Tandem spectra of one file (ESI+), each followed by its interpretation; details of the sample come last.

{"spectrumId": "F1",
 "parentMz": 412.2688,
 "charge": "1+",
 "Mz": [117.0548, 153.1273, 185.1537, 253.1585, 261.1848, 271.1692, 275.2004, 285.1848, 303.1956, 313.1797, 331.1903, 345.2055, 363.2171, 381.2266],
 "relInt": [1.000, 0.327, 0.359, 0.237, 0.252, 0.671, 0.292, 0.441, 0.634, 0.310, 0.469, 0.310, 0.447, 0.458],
 "ion": ["C5H9O3+", "C10H17O+", "C11H21O2+", "", "C17H25O2+", "", "C18H27O2+", "C19H25O2+", "C19H27O3+", "C20H25O3+ (loss of C2H13NO3)", "C20H27O4+ (loss of C2H11NO2)", "C21H29O4+ (loss of CH9NO2)", "C21H31O5+ (loss of CH7NO)", "C21H33O6+ (loss of CH5N)"]}
-> Likely formula C22H34O6 ([M+NH4]+, ion C22H38NO6+). (p = 0.85). RT = 633 s

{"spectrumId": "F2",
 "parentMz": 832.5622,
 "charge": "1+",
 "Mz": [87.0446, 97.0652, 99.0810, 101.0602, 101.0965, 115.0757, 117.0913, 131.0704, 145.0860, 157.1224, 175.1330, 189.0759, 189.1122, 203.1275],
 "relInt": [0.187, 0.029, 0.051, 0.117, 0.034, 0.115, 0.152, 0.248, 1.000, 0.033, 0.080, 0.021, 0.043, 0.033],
 "ion": ["C4H7O2+", "", "C6H11O+", "C5H9O2+", "", "C6H11O2+", "C6H13O2+", "C6H11O3+", "C7H13O3+", "", "C9H19O3+", "", "C9H17O4+", ""]}
-> Best ion formula, uncertain: C40H82NO16+. (p = 0.55). RT = 636 s

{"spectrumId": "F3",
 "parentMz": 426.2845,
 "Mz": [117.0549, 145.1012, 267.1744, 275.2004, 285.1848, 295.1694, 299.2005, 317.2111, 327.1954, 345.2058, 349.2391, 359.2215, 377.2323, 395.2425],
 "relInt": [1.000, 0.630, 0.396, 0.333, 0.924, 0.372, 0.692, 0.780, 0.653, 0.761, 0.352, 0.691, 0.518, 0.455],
 "ion": ["C5H9O3+", "C11H13+", "", "C18H27O2+", "", "C20H23O2+", "C20H27O2+", "C20H29O3+", "C21H27O3+ (loss of C2H13NO3)", "C21H29O4+ (loss of C2H11NO2)", "", "C22H31O4+ (loss of CH9NO2)", "C22H33O5+ (loss of CH7NO)", "C22H35O6+ (loss of CH5N)"]}
-> Likely formula C23H36O6 ([M+NH4]+, ion C23H40NO6+). (p = 0.82). RT = 638 s

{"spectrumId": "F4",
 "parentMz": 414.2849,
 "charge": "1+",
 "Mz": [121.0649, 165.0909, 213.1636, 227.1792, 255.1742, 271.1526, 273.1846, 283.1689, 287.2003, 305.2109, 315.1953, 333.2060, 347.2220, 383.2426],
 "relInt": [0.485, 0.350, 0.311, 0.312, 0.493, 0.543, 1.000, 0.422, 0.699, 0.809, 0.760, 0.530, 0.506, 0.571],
 "ion": ["C8H9O+", "C10H13O2+", "C16H21+", "C17H23+", "", "", "", "C19H23O2+", "C19H27O2+", "C19H29O3+", "C20H27O3+ (loss of C2H13NO3)", "C20H29O4+ (loss of C2H11NO2)", "C21H31O4+ (loss of CH9NO2)", "C21H35O6+ (loss of CH5N)"]}
-> Likely formula C22H36O6 ([M+NH4]+, ion C22H40NO6+). (p = 0.72). RT = 639 s

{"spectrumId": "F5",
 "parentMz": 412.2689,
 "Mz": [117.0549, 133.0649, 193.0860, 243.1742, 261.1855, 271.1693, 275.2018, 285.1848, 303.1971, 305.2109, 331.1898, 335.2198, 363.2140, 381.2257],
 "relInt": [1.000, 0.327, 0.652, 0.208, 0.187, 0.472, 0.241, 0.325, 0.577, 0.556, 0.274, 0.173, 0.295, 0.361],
 "ion": ["C5H9O3+", "C9H9O+", "C11H13O3+", "", "C17H25O2+", "", "C18H27O2+", "C19H25O2+", "", "C19H29O3+", "", "", "", ""]}
-> Likely formula C22H34O6 ([M+NH4]+, ion C22H38NO6+). (p = 0.84). RT = 640 s

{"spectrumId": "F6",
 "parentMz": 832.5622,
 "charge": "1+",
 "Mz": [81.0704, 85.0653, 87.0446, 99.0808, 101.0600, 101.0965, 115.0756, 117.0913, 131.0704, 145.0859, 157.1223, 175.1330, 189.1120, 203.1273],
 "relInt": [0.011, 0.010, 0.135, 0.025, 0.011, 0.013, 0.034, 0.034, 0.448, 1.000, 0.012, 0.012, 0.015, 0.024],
 "ion": ["", "", "C4H7O2+", "", "", "", "", "", "C6H11O3+", "C7H13O3+", "", "", "", ""]}
-> Best ion formula, uncertain: C40H82NO16+. (p = 0.55). RT = 643 s

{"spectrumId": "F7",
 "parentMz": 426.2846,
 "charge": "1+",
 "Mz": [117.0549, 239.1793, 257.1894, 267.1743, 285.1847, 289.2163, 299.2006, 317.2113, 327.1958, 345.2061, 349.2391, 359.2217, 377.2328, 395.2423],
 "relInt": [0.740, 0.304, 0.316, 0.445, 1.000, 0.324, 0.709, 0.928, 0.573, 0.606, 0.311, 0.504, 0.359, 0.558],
 "ion": ["C5H9O3+", "", "", "", "", "C19H29O2+", "C20H27O2+", "C20H29O3+", "C21H27O3+ (loss of C2H13NO3)", "C21H29O4+ (loss of C2H11NO2)", "", "C22H31O4+ (loss of CH9NO2)", "C22H33O5+ (loss of CH7NO)", "C22H35O6+ (loss of CH5N)"]}
-> Likely formula C23H36O6 ([M+NH4]+, ion C23H40NO6+). (p = 0.82). RT = 644 s

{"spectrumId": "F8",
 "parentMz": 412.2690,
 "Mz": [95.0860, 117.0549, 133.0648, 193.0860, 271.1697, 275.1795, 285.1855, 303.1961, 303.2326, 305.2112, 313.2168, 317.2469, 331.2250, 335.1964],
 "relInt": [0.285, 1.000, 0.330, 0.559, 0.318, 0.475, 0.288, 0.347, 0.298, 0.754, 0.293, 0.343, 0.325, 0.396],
 "ion": ["C7H11+", "C5H9O3+", "C9H9O+", "C11H13O3+", "", "", "C19H25O2+", "C19H27O3+", "C20H31O2+", "C19H29O3+", "C21H29O2+ (loss of CH9NO4)", "", "", ""]}
-> Likely formula C22H34O6 ([M+NH4]+, ion C22H38NO6+). (p = 0.81). RT = 646 s

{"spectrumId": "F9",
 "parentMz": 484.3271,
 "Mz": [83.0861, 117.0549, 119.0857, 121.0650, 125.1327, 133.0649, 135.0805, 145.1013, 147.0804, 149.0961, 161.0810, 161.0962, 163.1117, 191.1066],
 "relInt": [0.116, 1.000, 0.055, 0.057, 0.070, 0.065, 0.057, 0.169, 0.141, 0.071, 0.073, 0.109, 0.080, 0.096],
 "ion": ["C6H11+", "C5H9O3+", "C9H11+", "C8H9O+", "C9H17+", "C9H9O+", "C9H11O+", "C11H13+", "C10H11O+", "C10H13O+", "C7H13O4+", "C11H13O+", "C11H15O+", "C12H15O2+"]}
-> Likely formula C26H42O7 ([M+NH4]+, ion C26H46NO7+). (p = 0.72). RT = 647 s

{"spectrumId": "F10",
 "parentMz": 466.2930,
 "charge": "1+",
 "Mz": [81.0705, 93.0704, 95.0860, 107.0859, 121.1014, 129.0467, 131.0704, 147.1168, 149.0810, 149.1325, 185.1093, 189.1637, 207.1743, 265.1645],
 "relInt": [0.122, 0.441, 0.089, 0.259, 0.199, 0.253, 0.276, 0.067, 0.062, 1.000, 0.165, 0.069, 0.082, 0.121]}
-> Formula candidates: C22H45NO7P+, score 0.71. The first would be C22H44NO7P as [M+H]+. If C22H45NO7P+: fragments: 207.1743 C14H23O+, 189.1637 C14H21+, 149.1325 C11H17+, 149.0810 C6H13O4+, 147.1168 C11H15+, 131.0704 C6H11O3+, 121.1014 C9H13+, 107.0859 C8H11+, 95.0860 C7H11+, 93.0704 C7H9+, 81.0705 C6H9+. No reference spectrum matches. RT = 648 s

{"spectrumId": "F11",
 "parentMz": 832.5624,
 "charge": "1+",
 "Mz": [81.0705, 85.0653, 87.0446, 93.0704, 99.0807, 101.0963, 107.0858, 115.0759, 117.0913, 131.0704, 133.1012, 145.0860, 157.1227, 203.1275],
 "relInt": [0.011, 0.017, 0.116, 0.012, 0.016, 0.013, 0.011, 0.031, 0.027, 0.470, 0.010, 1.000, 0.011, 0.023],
 "ion": ["", "", "C4H7O2+", "", "", "", "", "", "", "C6H11O3+", "", "C7H13O3+", "", ""]}
-> Best ion formula, uncertain: C40H82NO16+. (p = 0.55). RT = 649 s

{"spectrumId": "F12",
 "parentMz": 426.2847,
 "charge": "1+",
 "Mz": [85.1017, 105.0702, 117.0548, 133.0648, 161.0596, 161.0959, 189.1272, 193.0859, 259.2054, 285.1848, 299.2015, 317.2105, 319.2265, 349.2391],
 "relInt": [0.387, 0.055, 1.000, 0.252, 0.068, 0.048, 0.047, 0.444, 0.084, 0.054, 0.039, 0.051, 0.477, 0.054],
 "ion": ["C6H13+", "C8H9+", "C5H9O3+", "C9H9O+", "C10H9O2+", "C11H13O+", "C13H17O+", "C11H13O3+", "C18H27O+", "", "", "", "C20H31O3+", ""]}
-> Likely formula C23H36O6 ([M+NH4]+, ion C23H40NO6+). (p = 0.89). RT = 650 s

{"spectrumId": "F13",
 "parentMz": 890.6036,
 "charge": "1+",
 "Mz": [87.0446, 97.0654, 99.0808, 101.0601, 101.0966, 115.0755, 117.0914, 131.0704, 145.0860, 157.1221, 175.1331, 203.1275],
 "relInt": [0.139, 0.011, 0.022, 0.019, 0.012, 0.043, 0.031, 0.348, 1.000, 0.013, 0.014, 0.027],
 "ion": ["C4H7O2+", "", "", "", "", "C6H11O2+", "", "C6H11O3+", "C7H13O3+", "", "", ""]}
-> Best ion formula, uncertain: C43H88NO17+. (p = 0.58). RT = 651 s

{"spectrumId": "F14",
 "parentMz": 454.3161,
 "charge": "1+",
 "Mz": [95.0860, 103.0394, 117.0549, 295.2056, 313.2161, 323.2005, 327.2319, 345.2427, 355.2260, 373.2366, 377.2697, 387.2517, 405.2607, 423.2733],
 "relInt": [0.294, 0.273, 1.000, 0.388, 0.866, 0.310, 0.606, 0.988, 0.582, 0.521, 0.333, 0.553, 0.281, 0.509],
 "ion": ["C7H11+", "C4H7O3+", "C5H9O3+", "", "", "C22H27O2+", "C22H31O2+", "C22H33O3+", "", "", "C23H37O4+ (loss of C2H7NO2)", "", "", ""]}
-> Best ion formula, uncertain: C25H44NO6+. (p = 0.52). RT = 661 s

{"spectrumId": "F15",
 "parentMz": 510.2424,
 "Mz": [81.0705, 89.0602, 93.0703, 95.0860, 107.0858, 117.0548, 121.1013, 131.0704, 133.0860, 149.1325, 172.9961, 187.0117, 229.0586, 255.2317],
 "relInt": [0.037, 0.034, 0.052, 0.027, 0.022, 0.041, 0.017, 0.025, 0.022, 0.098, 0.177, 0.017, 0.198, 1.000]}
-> Small ions: 149.1325 C11H17+, 93.0703 C7H9+. No formula scored well. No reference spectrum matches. RT = 662 s

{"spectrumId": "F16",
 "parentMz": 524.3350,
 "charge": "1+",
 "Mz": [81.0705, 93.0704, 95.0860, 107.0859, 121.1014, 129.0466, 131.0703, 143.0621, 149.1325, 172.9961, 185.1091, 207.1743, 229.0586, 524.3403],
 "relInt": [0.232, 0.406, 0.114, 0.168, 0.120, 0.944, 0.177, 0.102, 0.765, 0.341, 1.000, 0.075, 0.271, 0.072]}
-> Small ions: 149.1325 C11H17+, 131.0703 C6H11O3+, 121.1014 C9H13+, 107.0859 C8H11+, 95.0860 C7H11+, 93.0704 C7H9+, 81.0705 C6H9+. Formula candidates: C25H51NO8P+, score 0.38. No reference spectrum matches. RT = 665 s

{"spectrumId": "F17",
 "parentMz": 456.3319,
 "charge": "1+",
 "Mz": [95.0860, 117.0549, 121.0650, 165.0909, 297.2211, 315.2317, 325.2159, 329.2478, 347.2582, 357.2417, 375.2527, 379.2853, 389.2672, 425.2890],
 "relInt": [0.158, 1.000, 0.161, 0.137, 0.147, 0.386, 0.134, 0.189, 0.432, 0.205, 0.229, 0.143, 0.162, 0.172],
 "ion": ["C7H11+", "C5H9O3+", "C8H9O+", "C10H13O2+", "", "", "C22H29O2+", "C22H33O2+", "C22H35O3+", "", "C23H35O4+ (loss of C2H11NO2)", "C23H39O4+ (loss of C2H7NO2)", "", ""]}
-> Likely formula C25H42O6 ([M+NH4]+, ion C25H46NO6+). (p = 0.72). RT = 666 s

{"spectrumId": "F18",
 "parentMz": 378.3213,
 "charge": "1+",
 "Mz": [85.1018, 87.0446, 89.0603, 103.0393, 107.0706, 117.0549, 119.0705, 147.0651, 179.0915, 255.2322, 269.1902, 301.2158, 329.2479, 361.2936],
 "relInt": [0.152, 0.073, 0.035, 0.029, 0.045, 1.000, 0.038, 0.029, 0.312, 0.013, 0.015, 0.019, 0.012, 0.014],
 "ion": ["C6H13+", "C4H7O2+", "", "", "C4H11O3+", "C5H9O3+", "", "", "C7H15O5+", "", "", "", "", ""]}
-> [M+NH4]+ of C20H40O5; a weak lead is methyl 2-[2-(2-tridecoxyethoxy)ethoxy]acetate, CCCCCCCCCCCCCOCCOCCOCC(=O)OC or something close to it. (p = 0.54). RT = 669 s.
Candidates for C20H40O5 [M+NH4]+, with the chance of each: methyl 2-[2-(2-tridecoxyethoxy)ethoxy]acetate, CCCCCCCCCCCCCOCCOCCOCC(=O)OC 54% | something else 46%

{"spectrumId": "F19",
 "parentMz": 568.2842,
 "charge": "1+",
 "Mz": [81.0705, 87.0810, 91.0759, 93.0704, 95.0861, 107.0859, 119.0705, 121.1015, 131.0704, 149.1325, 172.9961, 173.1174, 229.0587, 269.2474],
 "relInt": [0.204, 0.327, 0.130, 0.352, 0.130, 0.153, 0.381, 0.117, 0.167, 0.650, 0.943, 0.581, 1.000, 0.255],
 "ion": ["C6H9+", "C5H11O+", "C4H11O2+", "C7H9+", "C7H11+", "C8H11+", "C5H11O3+", "C9H13+", "C6H11O3+", "C11H17+", "C7H10Br+", "C9H17O3+", "C11H18Br+", "C17H33O2+"]}
-> Best ion formula, uncertain: C26H51BrNO7+. (p = 0.75). RT = 669 s

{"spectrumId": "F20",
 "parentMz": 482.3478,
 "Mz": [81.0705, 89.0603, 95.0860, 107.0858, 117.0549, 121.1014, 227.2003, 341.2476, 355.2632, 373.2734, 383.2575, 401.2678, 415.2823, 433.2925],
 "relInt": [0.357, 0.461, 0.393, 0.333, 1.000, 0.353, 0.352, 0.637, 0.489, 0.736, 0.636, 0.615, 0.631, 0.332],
 "ion": ["C6H9+", "", "C7H11+", "C8H11+", "C5H9O3+", "C9H13+", "C14H27O2+", "", "C24H35O2+", "C24H37O3+", "C25H35O3+ (loss of C2H13NO3)", "", "", ""]}
-> Best ion formula, uncertain: C27H48NO6+. (p = 0.67). RT = 670 s

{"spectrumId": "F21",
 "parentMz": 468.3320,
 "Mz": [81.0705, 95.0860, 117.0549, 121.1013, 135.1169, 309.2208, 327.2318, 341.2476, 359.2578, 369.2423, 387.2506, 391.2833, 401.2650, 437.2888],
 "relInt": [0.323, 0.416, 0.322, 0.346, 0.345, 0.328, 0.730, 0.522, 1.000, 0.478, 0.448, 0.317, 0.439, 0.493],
 "ion": ["C6H9+", "C7H11+", "C5H9O3+", "C9H13+", "C10H15+", "", "", "C23H33O2+", "C23H35O3+", "C24H33O3+ (loss of C2H13NO3)", "", "", "", ""]}
-> Likely formula C26H42O6 ([M+NH4]+, ion C26H46NO6+). (p = 0.72). RT = 671 s

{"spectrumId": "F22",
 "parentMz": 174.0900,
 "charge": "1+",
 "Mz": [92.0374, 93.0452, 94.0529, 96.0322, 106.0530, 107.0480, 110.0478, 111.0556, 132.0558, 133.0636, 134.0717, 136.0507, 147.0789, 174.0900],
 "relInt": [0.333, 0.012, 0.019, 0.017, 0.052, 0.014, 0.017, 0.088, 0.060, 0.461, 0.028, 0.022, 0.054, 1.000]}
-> Precursor loses HCN to 147.0789. Small ions: 134.0717 C7H8N3+, 132.0558 C7H6N3+. No formula scored well. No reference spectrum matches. RT = 673 s

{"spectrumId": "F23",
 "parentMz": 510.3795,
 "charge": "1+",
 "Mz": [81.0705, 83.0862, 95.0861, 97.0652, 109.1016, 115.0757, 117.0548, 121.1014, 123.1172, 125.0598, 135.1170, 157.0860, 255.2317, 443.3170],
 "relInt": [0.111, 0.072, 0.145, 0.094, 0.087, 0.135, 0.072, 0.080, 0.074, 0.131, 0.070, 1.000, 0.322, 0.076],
 "ion": ["C6H9+", "C6H11+", "C7H11+", "C6H9O+", "C8H13+", "C6H11O2+", "C5H9O3+", "C9H13+", "C9H15+", "C7H9O2+", "C10H15+", "C8H13O3+", "C16H31O2+", "C28H43O4+ (loss of CH9NO2)"]}
-> Best ion formula, uncertain: C29H52NO6+. (p = 0.75). RT = 676 s

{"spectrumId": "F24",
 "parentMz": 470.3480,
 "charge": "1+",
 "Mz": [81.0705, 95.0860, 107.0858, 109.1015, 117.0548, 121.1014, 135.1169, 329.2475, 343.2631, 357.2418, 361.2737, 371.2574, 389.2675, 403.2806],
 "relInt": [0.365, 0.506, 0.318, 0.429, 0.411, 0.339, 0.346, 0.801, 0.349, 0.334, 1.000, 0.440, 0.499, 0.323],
 "ion": ["C6H9+", "C7H11+", "C8H11+", "C8H13+", "C5H9O3+", "C9H13+", "C10H15+", "", "C23H35O2+", "", "C23H37O3+", "", "", ""]}
-> Best ion formula, uncertain: C26H48NO6+. This spectrum alone may not be enough to confirm it. (p = 0.62). RT = 677 s

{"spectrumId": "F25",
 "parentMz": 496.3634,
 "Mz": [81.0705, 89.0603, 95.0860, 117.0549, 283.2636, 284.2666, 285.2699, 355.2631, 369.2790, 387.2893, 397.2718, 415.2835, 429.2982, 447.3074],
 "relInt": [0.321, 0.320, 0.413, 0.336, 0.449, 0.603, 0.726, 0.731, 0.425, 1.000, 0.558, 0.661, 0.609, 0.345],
 "ion": ["C6H9+", "", "C7H11+", "C5H9O3+", "C18H35O2+", "", "", "", "C25H37O2+", "C25H39O3+", "", "", "", ""]}
-> Likely formula C28H46O6 ([M+NH4]+, ion C28H50NO6+). (p = 0.87). RT = 681 s

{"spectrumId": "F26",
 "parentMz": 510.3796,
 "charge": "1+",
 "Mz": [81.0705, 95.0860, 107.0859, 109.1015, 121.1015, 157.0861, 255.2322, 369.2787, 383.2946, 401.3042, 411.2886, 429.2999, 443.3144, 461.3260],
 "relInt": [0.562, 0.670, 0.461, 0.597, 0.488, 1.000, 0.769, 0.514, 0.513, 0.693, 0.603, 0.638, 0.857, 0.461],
 "ion": ["C6H9+", "C7H11+", "C8H11+", "C8H13+", "C9H13+", "C8H13O3+", "C16H31O2+", "", "C26H39O2+", "", "", "C27H41O4+ (loss of C2H11NO2)", "", "C28H45O5+ (loss of CH7NO)"]}
-> Best ion formula, uncertain: C29H52NO6+. (p = 0.75). RT = 682 s

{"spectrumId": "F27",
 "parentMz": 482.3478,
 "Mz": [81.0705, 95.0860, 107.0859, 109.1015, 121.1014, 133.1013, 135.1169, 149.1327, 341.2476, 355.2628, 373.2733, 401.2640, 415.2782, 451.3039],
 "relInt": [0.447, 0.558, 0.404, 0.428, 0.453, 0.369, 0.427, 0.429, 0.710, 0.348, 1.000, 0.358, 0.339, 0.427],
 "ion": ["C6H9+", "C7H11+", "C8H11+", "C8H13+", "C9H13+", "C10H13+", "C10H15+", "C11H17+", "", "C24H35O2+", "C24H37O3+", "", "", ""]}
-> Best ion formula, uncertain: C27H48NO6+. (p = 0.67). RT = 684 s

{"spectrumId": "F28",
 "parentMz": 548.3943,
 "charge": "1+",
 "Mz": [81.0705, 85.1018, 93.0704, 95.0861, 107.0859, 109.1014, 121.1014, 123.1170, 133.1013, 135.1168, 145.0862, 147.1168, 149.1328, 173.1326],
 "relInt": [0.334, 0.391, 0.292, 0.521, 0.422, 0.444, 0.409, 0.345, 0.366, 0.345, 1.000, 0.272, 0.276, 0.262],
 "ion": ["C6H9+", "C6H13+", "C7H9+", "C7H11+", "C8H11+", "C8H13+", "C9H13+", "C9H15+", "C10H13+", "C10H15+", "C7H13O3+", "C11H15+", "C11H17+", "C13H17+"]}
-> Likely formula C32H50O6 ([M+NH4]+, ion C32H54NO6+). (p = 0.83). RT = 684 s

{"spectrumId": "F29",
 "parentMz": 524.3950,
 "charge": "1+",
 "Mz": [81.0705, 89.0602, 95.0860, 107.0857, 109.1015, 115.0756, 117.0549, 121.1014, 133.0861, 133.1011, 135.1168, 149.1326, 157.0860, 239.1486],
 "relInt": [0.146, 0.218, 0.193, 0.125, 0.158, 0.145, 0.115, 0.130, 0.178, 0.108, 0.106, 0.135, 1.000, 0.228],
 "ion": ["C6H9+", "", "C7H11+", "C8H11+", "C8H13+", "C6H11O2+", "C5H9O3+", "C9H13+", "", "C10H13+", "C10H15+", "C11H17+", "C8H13O3+", "C10H23O6+"]}
-> Best ion formula, uncertain: C30H54NO6+. (p = 0.64). RT = 685 s

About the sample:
Source given for the study: environmental samples
Acquired on: Q Exactive
Preparation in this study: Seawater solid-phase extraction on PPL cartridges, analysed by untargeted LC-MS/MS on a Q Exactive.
Material: coastal sea water DOM
Extract: PPL solid-phase extraction
Project: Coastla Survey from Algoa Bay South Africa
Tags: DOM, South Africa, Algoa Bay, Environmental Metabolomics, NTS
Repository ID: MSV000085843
